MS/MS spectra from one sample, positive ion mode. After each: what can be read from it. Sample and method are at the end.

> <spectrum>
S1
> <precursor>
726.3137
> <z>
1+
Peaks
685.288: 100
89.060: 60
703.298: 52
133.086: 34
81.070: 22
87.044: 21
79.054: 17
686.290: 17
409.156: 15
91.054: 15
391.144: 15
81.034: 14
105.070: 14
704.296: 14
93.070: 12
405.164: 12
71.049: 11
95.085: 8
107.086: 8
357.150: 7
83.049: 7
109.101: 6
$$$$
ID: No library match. No formula scored well. Low-mass fragments fit 109.101 C8H13+, 107.086 C8H11+, 105.070 C8H9+, 95.085 C7H11+, 93.070 C7H9+, 91.054 C7H7+, 89.060 C4H9O2+, 87.044 C4H7O2+, 83.049 C5H7O+, 81.070 C6H9+, 81.034 C5H5O+, 79.054 C6H7+, 71.049 C4H7O+. Commonly read as 89.060 (polyethylene glycol unit), though other structures fit. Eluted at 5.4 min.

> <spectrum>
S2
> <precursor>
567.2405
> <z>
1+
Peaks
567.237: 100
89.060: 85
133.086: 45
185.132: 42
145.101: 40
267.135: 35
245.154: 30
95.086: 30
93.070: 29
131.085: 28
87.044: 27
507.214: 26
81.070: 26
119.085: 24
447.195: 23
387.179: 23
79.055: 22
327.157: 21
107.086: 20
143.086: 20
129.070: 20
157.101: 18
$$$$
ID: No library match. Formula candidates: C26H40NaO12+ (score 0.25, explains 91%); C23H39N2O14+ (score 0.13, explains 91%). Precursor loses C6H12O6 to 387.179. Low-mass fragments fit 157.101 C12H13+, 145.101 C11H13+, 143.086 C11H11+, 131.085 C10H11+, 129.070 C10H9+, 119.085 C9H11+, 107.086 C8H11+, 95.086 C7H11+, 93.070 C7H9+, 89.060 C4H9O2+, 87.044 C4H7O2+, 81.070 C6H9+, 79.055 C6H7+. Commonly read as 89.060 (polyethylene glycol unit), though other structures fit. Eluted at 5.4 min.

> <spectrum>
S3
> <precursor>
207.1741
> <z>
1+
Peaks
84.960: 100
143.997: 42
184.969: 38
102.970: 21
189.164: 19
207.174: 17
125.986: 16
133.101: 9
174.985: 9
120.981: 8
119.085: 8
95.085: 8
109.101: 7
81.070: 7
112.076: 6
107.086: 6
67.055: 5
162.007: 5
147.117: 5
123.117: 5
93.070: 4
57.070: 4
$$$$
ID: Ion formula C14H23O+; adduct and structure open. May be an in-source fragment. Much of the strong signal is not assigned to this ion. Eluted at 5.3 min.

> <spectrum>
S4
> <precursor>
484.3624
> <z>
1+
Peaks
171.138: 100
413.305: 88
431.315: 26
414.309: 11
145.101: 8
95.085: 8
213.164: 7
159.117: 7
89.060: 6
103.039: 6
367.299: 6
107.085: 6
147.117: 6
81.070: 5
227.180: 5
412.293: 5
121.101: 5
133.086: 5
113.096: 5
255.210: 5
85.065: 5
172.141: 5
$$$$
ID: Ion C27H50NO6+, likely [M+NH4]+ of C27H46O6; structure open. Likely class: Steroids and steroid derivatives. (p = 0.97). Eluted at 5.2 min.
Chance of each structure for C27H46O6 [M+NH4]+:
  0.12 CC(CCC(O)C(C)C(=O)O)C1CCC2C3C(O)CC4CC(O)CCC4(C)C3CC(O)C12C
  0.06 CC(CCCC(C)(O)C(=O)O)C1CCC2C3C(O)CC4CC(O)CCC4(C)C3CC(O)C12C
  0.03 CC(CCC(O)C(C)C1C(O)CC2C3C(O)CC4CC(O)CCC4(C)C3CCC21C)C(=O)O
  0.79 not listed
Peaks:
  81.070: C6H9+
  85.065: C5H9O+
  95.085: C7H11+
  103.039: C4H7O3+
  107.085: C8H11+
  113.096: C7H13O+
  145.101: C11H13+
  147.117: C11H15+
  159.117: C12H15+
  171.138: C10H19O2+
  213.164: C16H21+
  227.180: C17H23+
  255.210: C19H27+
  367.299: C26H39O+
  413.305: C27H41O3+ loss of H9NO3
  431.315: C27H43O4+ loss of 2 H2O + NH3

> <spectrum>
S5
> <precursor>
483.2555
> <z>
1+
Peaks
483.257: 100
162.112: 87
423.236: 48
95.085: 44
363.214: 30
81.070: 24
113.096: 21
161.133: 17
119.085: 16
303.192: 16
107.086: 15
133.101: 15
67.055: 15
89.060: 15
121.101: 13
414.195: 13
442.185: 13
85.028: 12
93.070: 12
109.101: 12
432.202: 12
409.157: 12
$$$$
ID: Ion C23H40NaO9+, likely [M+Na]+ of C23H40O9; structure open. Another ion of the same compound would help confirm this. (p = 0.78). Eluted at 5.3 min.
Peaks:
  67.055: C5H7+
  81.070: C6H9+
  85.028: C4H5O2+
  89.060: C4H9O2+
  93.070: C7H9+
  95.085: C7H11+
  107.086: C8H11+
  109.101: C8H13+
  113.096: C7H13O+
  119.085: C9H11+
  161.133: C12H17+
  303.192: C17H28NaO3+
  363.214: C19H32NaO5+
  423.236: C21H36NaO7+ loss of C2H4O2
  483.257: C23H40NaO9+ (precursor)

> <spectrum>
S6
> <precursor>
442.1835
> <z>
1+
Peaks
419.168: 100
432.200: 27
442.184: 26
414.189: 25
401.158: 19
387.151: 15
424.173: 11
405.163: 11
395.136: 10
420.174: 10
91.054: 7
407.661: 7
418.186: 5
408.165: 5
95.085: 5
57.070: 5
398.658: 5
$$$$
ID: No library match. No formula scored well. Precursor loses H2O to 424.173, CO to 414.189. Low-mass fragments fit 91.054 C7H7+. Eluted at 5.3 min.

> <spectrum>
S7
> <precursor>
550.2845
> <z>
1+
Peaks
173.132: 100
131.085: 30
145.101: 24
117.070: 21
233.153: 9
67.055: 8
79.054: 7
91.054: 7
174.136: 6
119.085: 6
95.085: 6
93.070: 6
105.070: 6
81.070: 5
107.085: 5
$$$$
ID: Ion C25H44NO12+, likely [M+NH4]+ of C25H40O12; structure open. (p = 0.79). Eluted at 5.3 min.
Peaks:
  67.055: C5H7+
  79.054: C6H7+
  81.070: C6H9+
  91.054: C7H7+
  93.070: C7H9+
  95.085: C7H11+
  105.070: C8H9+
  107.085: C8H11+
  117.070: C9H9+
  119.085: C9H11+
  131.085: C10H11+
  145.101: C11H13+
  173.132: C13H17+
  233.153: C15H21O2+

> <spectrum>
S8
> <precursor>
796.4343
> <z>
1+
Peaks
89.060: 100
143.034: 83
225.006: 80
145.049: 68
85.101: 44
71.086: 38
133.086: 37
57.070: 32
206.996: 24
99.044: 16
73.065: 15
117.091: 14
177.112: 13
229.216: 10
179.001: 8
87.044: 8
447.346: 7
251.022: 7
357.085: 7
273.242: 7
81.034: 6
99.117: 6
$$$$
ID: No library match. No formula scored well. Low-mass fragments fit 143.034 C6H7O4+, 117.091 C6H13O2+, 99.117 C7H15+, 99.044 C5H7O2+, 89.060 C4H9O2+, 87.044 C4H7O2+, 85.101 C6H13+, 81.034 C5H5O+, 73.065 C4H9O+, 71.086 C5H11+, 57.070 C4H9+. Commonly read as 89.060 (polyethylene glycol unit), though other structures fit. Eluted at 5.3 min.

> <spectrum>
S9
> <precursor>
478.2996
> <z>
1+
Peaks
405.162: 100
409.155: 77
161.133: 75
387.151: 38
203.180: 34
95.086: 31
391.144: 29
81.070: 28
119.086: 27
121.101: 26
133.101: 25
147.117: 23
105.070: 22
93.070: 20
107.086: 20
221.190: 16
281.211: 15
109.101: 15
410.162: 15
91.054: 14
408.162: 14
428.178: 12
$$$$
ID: Ion C23H44NO9+, likely [M+NH4]+ of C23H40O9; structure open. A better scan would help confirm this. (p = 0.80). Eluted at 5.3 min.
Peaks:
  81.070: C6H9+
  91.054: C7H7+
  93.070: C7H9+
  95.086: C7H11+
  105.070: C8H9+
  107.086: C8H11+
  109.101: C8H13+
  119.086: C9H11+
  147.117: C11H15+
  161.133: C12H17+
  203.180: C15H23+
  221.190: C15H25O+
  281.211: C17H29O3+

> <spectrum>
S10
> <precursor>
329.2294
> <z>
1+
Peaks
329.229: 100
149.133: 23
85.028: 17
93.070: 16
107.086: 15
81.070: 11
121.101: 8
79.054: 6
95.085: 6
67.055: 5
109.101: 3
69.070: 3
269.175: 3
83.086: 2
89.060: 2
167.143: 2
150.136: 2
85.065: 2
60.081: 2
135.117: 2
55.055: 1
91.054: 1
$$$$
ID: [M+Na]+ of C16H34O5; best candidate, uncertain: CCCCCCCCOCCOCCOCCOCCO. Likely class: Organooxygen compounds. Another ion of the same compound would help confirm this. (p = 0.58). Eluted at 5.3 min.
Peaks:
  55.055: C4H7+
  67.055: C5H7+
  69.070: C5H9+
  79.054: C6H7+
  81.070: C6H9+
  83.086: C6H11+
  85.028: C4H5O2+
  85.065: C5H9O+
  89.060: C4H9O2+
  91.054: C7H7+
  93.070: C7H9+
  95.085: C7H11+
  107.086: C8H11+
  109.101: C8H13+
  135.117: C10H15+
  149.133: C11H17+
  167.143: C11H19O+
  329.229: C16H34NaO5+ (precursor)

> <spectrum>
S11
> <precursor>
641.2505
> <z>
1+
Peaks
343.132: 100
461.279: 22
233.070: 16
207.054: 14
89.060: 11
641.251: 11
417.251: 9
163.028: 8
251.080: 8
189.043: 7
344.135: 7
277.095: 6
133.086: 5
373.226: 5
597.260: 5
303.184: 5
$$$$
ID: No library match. No formula scored well. Low-mass fragments fit 89.060 C4H9O2+. Eluted at 5.2 min.

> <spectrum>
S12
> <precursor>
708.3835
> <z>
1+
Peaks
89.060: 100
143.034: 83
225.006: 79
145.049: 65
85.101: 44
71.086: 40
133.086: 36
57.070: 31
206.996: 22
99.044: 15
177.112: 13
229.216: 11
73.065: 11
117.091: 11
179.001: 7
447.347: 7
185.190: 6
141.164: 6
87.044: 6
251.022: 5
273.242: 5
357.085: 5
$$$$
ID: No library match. No formula scored well. Low-mass fragments fit 145.049 C6H9O4+, 143.034 C6H7O4+, 141.164 C10H21+, 117.091 C6H13O2+, 99.044 C5H7O2+, 89.060 C4H9O2+, 87.044 C4H7O2+, 85.101 C6H13+, 73.065 C4H9O+, 71.086 C5H11+, 57.070 C4H9+. Commonly read as 89.060 (polyethylene glycol unit), though other structures fit. Eluted at 5.2 min.

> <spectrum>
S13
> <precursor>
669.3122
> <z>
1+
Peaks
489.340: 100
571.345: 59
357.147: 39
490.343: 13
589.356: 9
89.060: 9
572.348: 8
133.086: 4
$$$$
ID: Tentative composition C28H54NaO14S+. (p = 0.51). Eluted at 5.2 min.
Peaks:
  89.060: C4H9O2+
  489.340: C24H50NaO8+
  571.345: C28H52NaO10+ loss of H2O4S
  589.356: C28H54NaO11+ loss of SO3

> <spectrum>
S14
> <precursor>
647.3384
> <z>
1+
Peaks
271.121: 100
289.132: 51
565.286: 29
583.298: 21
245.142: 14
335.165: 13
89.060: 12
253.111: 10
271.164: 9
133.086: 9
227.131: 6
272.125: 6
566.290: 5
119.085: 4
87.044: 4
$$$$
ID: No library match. No formula scored well. Low-mass fragments fit 89.060 C4H9O2+. Eluted at 5.4 min.

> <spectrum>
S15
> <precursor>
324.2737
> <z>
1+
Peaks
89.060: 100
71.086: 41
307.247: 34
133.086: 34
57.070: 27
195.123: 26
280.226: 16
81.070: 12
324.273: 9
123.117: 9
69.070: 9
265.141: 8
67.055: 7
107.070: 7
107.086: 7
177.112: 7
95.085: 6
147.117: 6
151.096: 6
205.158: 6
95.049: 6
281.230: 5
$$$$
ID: [M+NH4]+ of C16H34O5; best candidate, uncertain: CCCCCCCCOCCOCCOCCOCCO. Likely class: Organooxygen compounds. (p = 0.62). Eluted at 5.3 min.
Chance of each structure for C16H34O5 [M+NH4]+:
  0.62 CCCCCCCCOCCOCCOCCOCCO
  0.38 not listed
Peaks:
  57.070: C4H9+
  67.055: C5H7+
  69.070: C5H9+
  71.086: C5H11+
  81.070: C6H9+
  89.060: C4H9O2+
  95.049: C6H7O+
  95.085: C7H11+
  107.070: C4H11O3+
  107.086: C8H11+
  123.117: C9H15+
  147.117: C11H15+
  151.096: C6H15O4+
  177.112: C8H17O4+
  195.123: C8H19O5+
  307.247: C16H35O5+ loss of NH3
  324.273: C16H38NO5+ (precursor)

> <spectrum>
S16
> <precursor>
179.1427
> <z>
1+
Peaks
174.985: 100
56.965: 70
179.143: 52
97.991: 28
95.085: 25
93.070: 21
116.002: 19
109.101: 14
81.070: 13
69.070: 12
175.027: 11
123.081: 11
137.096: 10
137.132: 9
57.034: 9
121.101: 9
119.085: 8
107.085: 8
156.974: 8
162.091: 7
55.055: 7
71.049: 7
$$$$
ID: Ion formula C12H19O+; adduct and structure open. Much of the strong signal is not assigned to this ion. Eluted at 5.2 min.

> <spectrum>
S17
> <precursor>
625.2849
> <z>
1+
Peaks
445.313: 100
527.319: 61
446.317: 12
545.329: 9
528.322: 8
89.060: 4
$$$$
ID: Ion C26H50NaO13S+, likely [M+Na]+ of C26H50O13S; structure open. Another ion of the same compound would help confirm this. (p = 0.89). Eluted at 5.2 min.
Peaks:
  89.060: C4H9O2+
  445.313: C22H46NaO7+
  527.319: C26H48NaO9+ loss of H2O4S
  545.329: C26H50NaO10+ loss of SO3

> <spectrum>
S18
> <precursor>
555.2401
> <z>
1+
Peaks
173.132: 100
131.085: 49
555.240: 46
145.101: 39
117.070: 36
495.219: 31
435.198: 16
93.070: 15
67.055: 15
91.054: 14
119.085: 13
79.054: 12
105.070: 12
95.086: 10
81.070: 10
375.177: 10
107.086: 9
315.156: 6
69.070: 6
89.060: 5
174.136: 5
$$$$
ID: Ion C25H40NaO12+, likely [M+Na]+ of C25H40O12; structure open. Another ion of the same compound would help confirm this. (p = 0.72). Eluted at 5.3 min.
Peaks:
  67.055: C5H7+
  69.070: C5H9+
  79.054: C6H7+
  81.070: C6H9+
  89.060: C4H9O2+
  91.054: C7H7+
  93.070: C7H9+
  95.086: C7H11+
  105.070: C8H9+
  107.086: C8H11+
  117.070: C9H9+
  119.085: C9H11+
  131.085: C10H11+
  145.101: C11H13+
  173.132: C13H17+
  315.156: C17H24NaO4+
  375.177: C19H28NaO6+
  435.198: C21H32NaO8+
  495.219: C23H36NaO10+ loss of C2H4O2
  555.240: C25H40NaO12+ (precursor)

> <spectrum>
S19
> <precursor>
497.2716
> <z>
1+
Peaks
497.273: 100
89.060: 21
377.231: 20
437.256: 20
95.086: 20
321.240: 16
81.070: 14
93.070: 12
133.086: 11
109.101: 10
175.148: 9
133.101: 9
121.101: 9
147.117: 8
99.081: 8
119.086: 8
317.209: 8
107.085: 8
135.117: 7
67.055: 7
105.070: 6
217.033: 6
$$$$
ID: Ion C24H42NaO9+, likely [M+Na]+ of C24H42O9; structure open. A better scan would help confirm this. (p = 0.92). Eluted at 5.4 min.
Peaks:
  67.055: C5H7+
  81.070: C6H9+
  89.060: C4H9O2+
  93.070: C7H9+
  95.086: C7H11+
  99.081: C6H11O+
  105.070: C8H9+
  107.085: C8H11+
  109.101: C8H13+
  119.086: C9H11+
  135.117: C10H15+
  147.117: C11H15+
  175.148: C13H19+
  217.033: C6H10NaO7+
  317.209: C18H30NaO3+
  321.240: C18H34NaO3+
  497.273: C24H42NaO9+ (precursor)

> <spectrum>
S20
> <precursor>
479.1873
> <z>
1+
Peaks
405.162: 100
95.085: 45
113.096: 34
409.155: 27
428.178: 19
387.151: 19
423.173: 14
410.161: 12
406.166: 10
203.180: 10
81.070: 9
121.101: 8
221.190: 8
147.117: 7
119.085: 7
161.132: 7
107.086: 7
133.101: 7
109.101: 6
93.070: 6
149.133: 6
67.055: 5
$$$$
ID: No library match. No formula scored well. Low-mass fragments fit 161.132 C12H17+, 149.133 C11H17+, 147.117 C11H15+, 119.085 C9H11+, 113.096 C7H13O+, 109.101 C8H13+, 107.086 C8H11+, 95.085 C7H11+, 93.070 C7H9+, 81.070 C6H9+, 67.055 C5H7+. Eluted at 5.3 min.

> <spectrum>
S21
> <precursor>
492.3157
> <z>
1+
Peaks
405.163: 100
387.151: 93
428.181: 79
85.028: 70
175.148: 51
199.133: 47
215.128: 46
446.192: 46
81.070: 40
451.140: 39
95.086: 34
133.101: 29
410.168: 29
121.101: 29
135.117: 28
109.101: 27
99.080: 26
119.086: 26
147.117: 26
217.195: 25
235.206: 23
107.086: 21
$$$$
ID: Ion C24H46NO9+, likely [M+NH4]+ of C24H42O9; structure open. A better scan would help confirm this. (p = 0.87). Eluted at 5.4 min.
Chance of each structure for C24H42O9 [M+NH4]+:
  0.07 CCCCCCC(CC=CCCCCCCCC(=O)O)OC1OC(C(=O)O)C(O)C(O)C1O (in silico)
  0.03 CCCCCCCCC=CC(CCCCCCC(=O)O)OC1OC(C(=O)O)C(O)C(O)C1O (in silico)
  0.90 not listed
Peaks:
  81.070: C6H9+
  85.028: C4H5O2+
  95.086: C7H11+
  99.080: C6H11O+
  107.086: C8H11+
  109.101: C8H13+
  119.086: C9H11+
  135.117: C10H15+
  147.117: C11H15+
  175.148: C13H19+
  199.133: C11H19O3+
  215.128: C11H19O4+
  217.195: C16H25+
  235.206: C16H27O+

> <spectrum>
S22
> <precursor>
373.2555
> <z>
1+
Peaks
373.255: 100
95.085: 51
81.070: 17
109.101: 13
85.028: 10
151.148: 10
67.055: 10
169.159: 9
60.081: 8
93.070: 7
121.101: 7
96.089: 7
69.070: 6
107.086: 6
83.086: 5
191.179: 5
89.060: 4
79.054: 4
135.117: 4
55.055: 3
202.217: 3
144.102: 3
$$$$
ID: Ion C18H38NaO6+, likely [M+Na]+ of C18H38O6; structure open. Another ion of the same compound would help confirm this. (p = 0.79). Eluted at 5.4 min.
Peaks:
  55.055: C4H7+
  67.055: C5H7+
  69.070: C5H9+
  79.054: C6H7+
  81.070: C6H9+
  83.086: C6H11+
  85.028: C4H5O2+
  89.060: C4H9O2+
  93.070: C7H9+
  95.085: C7H11+
  107.086: C8H11+
  109.101: C8H13+
  135.117: C10H15+
  151.148: C11H19+
  169.159: C11H21O+
  191.179: C14H23+
  373.255: C18H38NaO6+ (precursor)

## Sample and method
Sample origin: Homo sapiens
Mass spectrometer: Q Exactive
Study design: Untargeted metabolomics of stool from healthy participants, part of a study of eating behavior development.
Method: C18 RP-UHPLC, Q Exactive, positive mode
Clinical group: healthy
Extract: ethanol-water (9:1)
Material: stool
Project: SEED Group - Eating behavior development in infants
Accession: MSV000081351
